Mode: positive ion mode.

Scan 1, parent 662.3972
57.0701:2[C4H9+] 69.0699:1[C5H9+] 71.0856:1[C5H11+] 81.0698:2[C6H9+] 87.0440:12[C4H7O2+] 89.0595:2 95.0854:2[C7H11+] 109.1012:1[C8H13+] 121.0645:1[C8H9O+] 121.1008:1[C9H13+] 130.0498:2[C5H8NO3+] 133.0859:1 147.0761:2[C5H11N2O3+] 154.0856:1[C8H12NO2+] 164.0690:1[C7H11NNaO2+] 184.0732:2[C10H11NNaO+] 214.1185:1[C9H16N3O3+] 232.1290:5[C9H18N3O4+] 236.1251:2[C11H19NNaO3+] 264.1203:3[C12H19NNaO4+] 277.2155:1[C18H29O2+] 303.2676:3[C21H35O+] 304.2714:1 322.1602:1[C12H24N3O7+] 336.1775:8[C16H27NNaO5+] 350.1935:1[C17H29NNaO5+] 377.2042:6[C18H30N2NaO5+] 435.2454:1[C21H36N2NaO6+] 439.2018:1 449.2613:5[C22H38N2NaO6+] 477.2567:5[C23H38N2NaO7+] 495.2652:2[C23H40N2NaO8+] 535.2991:1 549.3147:3 590.3404:3[C29H49N3NaO8+ loss of C4H8O] 662.3969:100[C33H57N3NaO9+ precursor]
Call: [M+Na]+ of C33H57N3O9; a weak lead is Enniatin B, CC(C)C1OC(=O)C(C(C)C)N(C)C(=O)C(C(C)C)OC(=O)C(C(C)C)N(C)C(=O)C(C(C)C)OC(=O)C(C(C)C)N(C)C1=O or something close to it. It comes off at 7.2 min.
Ranked candidates for C33H57N3O9 [M+Na]+: 15% Enniatin B, CC(C)C1OC(=O)C(C(C)C)N(C)C(=O)C(C(C)C)OC(=O)C(C(C)C)N(C)C(=O)C(C(C)C)OC(=O)C(C(C)C)N(C)C1=O; 85% something else

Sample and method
MS platform: Q Exactive
Run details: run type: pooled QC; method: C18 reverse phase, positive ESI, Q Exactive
Study: Chemical and Genetic Fungal Diversity
Keywords: LCMS, ALTERNARIA
